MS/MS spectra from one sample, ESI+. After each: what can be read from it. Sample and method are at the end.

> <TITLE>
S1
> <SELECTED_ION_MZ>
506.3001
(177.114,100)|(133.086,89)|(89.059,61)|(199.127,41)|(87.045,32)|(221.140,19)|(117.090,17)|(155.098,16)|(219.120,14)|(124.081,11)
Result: By mass alone: 89.059 C4H9O2+, 87.045 C4H7O2+. Eluted at 228 s.

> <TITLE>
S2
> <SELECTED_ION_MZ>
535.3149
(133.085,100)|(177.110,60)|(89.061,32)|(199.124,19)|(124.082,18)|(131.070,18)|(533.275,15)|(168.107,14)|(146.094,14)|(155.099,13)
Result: By mass alone: 89.061 C4H9O2+. Eluted at 232 s.

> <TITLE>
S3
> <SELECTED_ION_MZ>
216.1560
(170.117,100) C9H16NO2+ (loss of C2H6O)|(216.159,66) C11H22NO3+ precursor|(128.107,19) C7H14NO+ (loss of C4H8O2)|(171.121,9)|(174.149,7) C9H20NO2+ (loss of C2H2O)
Result: Tentative composition C11H22NO3+. (p = 0.81). Eluted at 235 s.
Chance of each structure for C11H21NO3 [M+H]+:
Ethyl 3-(N-butylacetamido)propionate, CCCCN(CCC(=O)OCC)C(C)=O: 31%
none of these: 69%

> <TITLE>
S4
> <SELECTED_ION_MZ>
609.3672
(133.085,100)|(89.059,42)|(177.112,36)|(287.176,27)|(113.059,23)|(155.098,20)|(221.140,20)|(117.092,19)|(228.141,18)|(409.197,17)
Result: By mass alone: 117.092 C6H13O2+, 89.059 C4H9O2+. Eluted at 238 s.

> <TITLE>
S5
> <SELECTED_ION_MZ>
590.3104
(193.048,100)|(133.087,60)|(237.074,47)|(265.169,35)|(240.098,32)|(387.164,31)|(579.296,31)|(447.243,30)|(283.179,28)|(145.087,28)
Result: Candidate ion formulas, none certain: C28H49NO10P+ (score 0.12, explains 82%). Eluted at 243 s.

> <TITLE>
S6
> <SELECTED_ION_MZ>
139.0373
(139.039,100) C7H7O3+ precursor|(95.049,20) C6H7O+ (loss of CO2)|(121.063,5)
Result: Ion C7H7O3+, likely [M+H]+ of C7H6O3; structure open. A better scan would help confirm this. (p = 0.84). Eluted at 254 s.
Chance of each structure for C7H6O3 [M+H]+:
Salicylic acid, O=C(O)c1ccccc1O: 28%
2-(5-methylidenefuran-2-ylidene)acetic acid, C=c1ccc(=CC(=O)O)o1: 4%
3-hydroxybenzoic acid, O=C(O)c1cccc(O)c1: 3%
none of these: 65%

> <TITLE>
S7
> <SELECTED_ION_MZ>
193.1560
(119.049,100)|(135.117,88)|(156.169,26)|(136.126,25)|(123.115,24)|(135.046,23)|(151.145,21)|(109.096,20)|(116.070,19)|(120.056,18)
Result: Mass differences fit C2H2O to 151.145. Eluted at 255 s.

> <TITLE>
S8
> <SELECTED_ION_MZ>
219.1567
(201.150,100) C11H21O3+ (loss of H2O)|(127.113,85) C8H15O+ (loss of C3H8O3)|(202.154,15)|(135.042,14)|(109.099,11)|(163.129,9)|(201.197,8)|(202.118,6)
Result: A weak lead: MG 8:0, C11H22O4, [M+H]+. (p = 0.59). Eluted at 256 s.

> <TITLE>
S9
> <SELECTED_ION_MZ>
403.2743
(270.242,100) C16H32NO2+|(403.280,21) C20H39N2O6+ precursor|(271.245,17)
Result: Tentative composition C20H39N2O6+. (p = 0.52). Eluted at 268 s.
Chance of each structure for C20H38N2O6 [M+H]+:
CCCCCCCCCCCC(=O)N(CCO)CCN(CC(=O)O)CC(=O)O: 43%
none of these: 57%

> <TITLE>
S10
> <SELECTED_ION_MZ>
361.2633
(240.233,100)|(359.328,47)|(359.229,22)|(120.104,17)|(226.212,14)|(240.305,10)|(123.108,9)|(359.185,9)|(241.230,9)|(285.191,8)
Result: By mass alone: 120.104 C5H14NO2+. Eluted at 269 s.

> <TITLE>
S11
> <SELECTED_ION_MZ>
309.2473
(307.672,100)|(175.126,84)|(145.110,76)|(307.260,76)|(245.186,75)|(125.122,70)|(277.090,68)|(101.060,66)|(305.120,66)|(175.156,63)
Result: Ion formula C16H34N2NaO2+; adduct and structure open. Another ion of the same compound would help confirm this. Eluted at 272 s.

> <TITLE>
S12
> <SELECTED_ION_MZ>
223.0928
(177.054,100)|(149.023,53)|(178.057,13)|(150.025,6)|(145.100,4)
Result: Unknown. Eluted at 283 s.

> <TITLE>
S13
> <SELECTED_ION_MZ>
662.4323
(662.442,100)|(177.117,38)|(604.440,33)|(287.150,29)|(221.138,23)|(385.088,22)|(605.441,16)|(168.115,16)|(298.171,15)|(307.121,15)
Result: Unassigned. Eluted at 287 s.

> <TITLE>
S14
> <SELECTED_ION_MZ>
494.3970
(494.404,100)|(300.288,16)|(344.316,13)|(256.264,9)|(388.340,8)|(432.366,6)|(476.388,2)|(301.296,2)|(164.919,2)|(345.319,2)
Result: Candidate ion formulas, none certain: C28H52N3O4+ (score 0.22, explains 76%). Mass differences fit H2O to 476.388. Eluted at 291 s.

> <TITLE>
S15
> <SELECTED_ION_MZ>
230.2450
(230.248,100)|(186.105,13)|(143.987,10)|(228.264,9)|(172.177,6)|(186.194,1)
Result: Tentative composition C14H32NO+. A better scan would help confirm this. Eluted at 311 s.

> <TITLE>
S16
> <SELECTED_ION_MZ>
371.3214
(268.263,100) C17H34NO+|(269.268,11)
Result: Tentative composition C21H43N2O3+. (p = 0.73). Eluted at 316 s.

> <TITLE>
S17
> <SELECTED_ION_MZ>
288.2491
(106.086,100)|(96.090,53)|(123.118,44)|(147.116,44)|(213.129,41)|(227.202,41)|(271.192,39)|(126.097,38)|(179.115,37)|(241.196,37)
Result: No confident match or formula. Eluted at 317 s.

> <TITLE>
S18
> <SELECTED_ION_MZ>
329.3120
(268.263,100) C17H34NO+ (loss of C2H7NO)|(329.316,66) C19H41N2O2+ precursor|(269.265,15)|(295.227,6)
Result: Ion C19H41N2O2+, likely [M+H]+ of C19H40N2O2; structure open. A better scan would help confirm this. (p = 0.89). Eluted at 318 s.
Chance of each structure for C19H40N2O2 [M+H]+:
N,N-dimethyl-3-(tetradecanoylamino)propan-1-amine oxide, CCCCCCCCCCCCCC(=O)NCCC[N+](C)(C)[O-]: 42%
none of these: 58%

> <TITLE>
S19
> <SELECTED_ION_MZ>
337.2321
(319.226,100) C20H31O3+ (loss of H2O)|(291.232,84) C19H31O2+ (loss of CH2O2)|(301.216,71) C20H29O2+ (loss of 2 H2O)|(335.218,66)|(337.237,59) C20H33O4+ precursor|(245.227,42) C18H29+ (loss of C2H4O4)|(273.218,40) C19H29O+ (loss of CH2O2 + H2O)|(320.231,35)|(255.209,26) C19H27+ (loss of CH6O4)|(135.118,22) C10H15+
Result: Tentative composition C20H33O4+. (p = 0.80). Eluted at 325 s.

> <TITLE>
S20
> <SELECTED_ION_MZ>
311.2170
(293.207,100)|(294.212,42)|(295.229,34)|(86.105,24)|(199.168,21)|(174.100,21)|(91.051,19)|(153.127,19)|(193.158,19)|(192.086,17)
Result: Mass differences fit H2O to 293.207. Eluted at 331 s.

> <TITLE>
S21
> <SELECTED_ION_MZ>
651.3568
(337.179,100)|(649.415,26)|(89.063,24)|(337.238,23)|(333.198,21)|(335.224,21) C20H31O4+|(649.365,20)|(603.309,17)|(80.053,17)|(188.105,15)
Result: Tentative composition C40H52NaO6+. A better scan would help confirm this. (p = 0.78). Eluted at 344 s.
Chance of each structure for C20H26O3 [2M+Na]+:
4-Oxoretinoic acid, CC(C=CC1=C(C)C(=O)CCC1(C)C)=CC=CC(C)=CC(=O)O: 26%
CC(C)c1ccc2c(c1)C(=O)CC1C(C)(C(=O)O)CCCC21C: 6%
Taxodione, CC(C)C1=CC2=CC(=O)C3C(C)(C)CCCC3(C)C2=C(O)C1=O: 6%
none of these: 62%

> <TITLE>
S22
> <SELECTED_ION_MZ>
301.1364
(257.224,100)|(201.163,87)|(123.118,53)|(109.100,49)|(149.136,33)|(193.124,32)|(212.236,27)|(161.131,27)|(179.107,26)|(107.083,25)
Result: By mass alone: 123.118 C9H15+. Eluted at 345 s.

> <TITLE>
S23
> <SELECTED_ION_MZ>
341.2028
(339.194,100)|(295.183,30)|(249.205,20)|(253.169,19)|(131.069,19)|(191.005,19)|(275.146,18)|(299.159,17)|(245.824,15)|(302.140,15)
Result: Mass differences fit C3H6 to 299.159. Eluted at 348 s.

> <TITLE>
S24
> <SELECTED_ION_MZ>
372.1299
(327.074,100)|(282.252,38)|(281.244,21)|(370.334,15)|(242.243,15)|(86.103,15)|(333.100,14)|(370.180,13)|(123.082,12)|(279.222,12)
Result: Mass differences fit C2H7N to 327.074. By mass alone: 123.082 C8H11O+. Eluted at 353 s.

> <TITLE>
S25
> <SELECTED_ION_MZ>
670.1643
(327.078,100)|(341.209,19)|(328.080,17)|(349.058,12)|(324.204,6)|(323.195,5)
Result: Candidate ion formulas, none certain: C28H32NO18+ (score 0.35, explains 88%). Eluted at 354 s.

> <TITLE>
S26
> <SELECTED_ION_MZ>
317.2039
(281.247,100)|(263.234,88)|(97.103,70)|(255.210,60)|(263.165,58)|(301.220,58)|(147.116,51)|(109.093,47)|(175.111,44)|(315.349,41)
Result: By mass alone: 97.103 C7H13+. Eluted at 369 s.

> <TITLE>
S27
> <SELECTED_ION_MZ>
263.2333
(245.225,100) C18H29+ (loss of H2O)|(135.123,54)|(157.099,40)|(109.103,36) C8H13+|(246.232,35)|(121.099,34) C9H13+|(175.145,33)|(222.132,29)|(161.133,27) C12H17+|(159.125,26)
Result: Ion formula C18H31O+; adduct and structure open. A better scan would help confirm this. (p = 0.96). Eluted at 369 s.

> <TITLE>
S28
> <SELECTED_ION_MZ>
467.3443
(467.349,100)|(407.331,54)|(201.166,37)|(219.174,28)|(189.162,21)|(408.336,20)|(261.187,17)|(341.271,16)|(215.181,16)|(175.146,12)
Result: No annotation. Eluted at 370 s.

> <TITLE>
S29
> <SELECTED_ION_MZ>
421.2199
(341.266,100) C18H38NaO4+ (loss of SO3)|(342.269,18)|(321.148,14)|(419.237,8)|(221.056,6)|(261.166,5)|(405.328,4)|(337.179,4)|(146.980,4)
Result: Ion C18H38NaO7S+, likely [M+Na]+ of C18H38O7S; structure open. (p = 0.71). Eluted at 372 s.
Chance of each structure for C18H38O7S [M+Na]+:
2-[2-(2-dodecoxyethoxy)ethoxy]ethyl hydrogen sulfate, CCCCCCCCCCCCOCCOCCOCCOS(=O)(=O)O: 52%
none of these: 48%

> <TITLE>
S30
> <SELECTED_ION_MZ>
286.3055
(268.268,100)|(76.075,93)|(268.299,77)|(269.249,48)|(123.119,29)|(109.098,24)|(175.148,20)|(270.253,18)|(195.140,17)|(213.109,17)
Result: By mass alone: 76.075 C3H10NO+. Eluted at 377 s.

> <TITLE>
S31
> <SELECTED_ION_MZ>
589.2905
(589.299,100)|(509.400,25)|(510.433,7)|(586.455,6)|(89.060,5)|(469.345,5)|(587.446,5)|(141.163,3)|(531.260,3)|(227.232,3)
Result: By mass alone: 141.163 C10H21+, 89.060 C4H9O2+. Eluted at 378 s.

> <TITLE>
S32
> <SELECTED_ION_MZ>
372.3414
(283.264,100) C18H35O2+ (loss of C4H11NO)|(284.267,24)
Result: Tentative composition C22H46NO3+. (p = 0.75). Eluted at 378 s.

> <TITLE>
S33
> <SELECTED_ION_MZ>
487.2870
(407.338,100) C22H47O6+ (loss of SO3)|(408.342,28)|(409.338,15)|(239.153,15)|(133.086,13) C6H13O3+|(177.114,11)|(485.293,9)|(257.240,9)|(89.063,8)|(221.134,6)
Result: Tentative composition C22H47O9S+. A better scan would help confirm this. (p = 0.55). Eluted at 379 s.
Chance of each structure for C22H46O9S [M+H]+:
C12-alkyl-5-ethoxy-sulfate, CCCCCCCCCCCCOCCOCCOCCOCCOCCOS(=O)(=O)O: 40%
none of these: 60%

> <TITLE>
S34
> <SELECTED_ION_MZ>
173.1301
(173.133,100) C13H17+ precursor|(131.086,22) C10H11+ (loss of C3H6)|(129.093,3)
Result: Tentative composition C13H17+. A better scan would help confirm this. (p = 0.76). Eluted at 393 s.

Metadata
Species: Homo sapiens
Acquired on: maXis
Preparation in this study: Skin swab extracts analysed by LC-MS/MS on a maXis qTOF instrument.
Material: skin swab extract
Project: skin swabs
Keywords: skin swabs, lesions
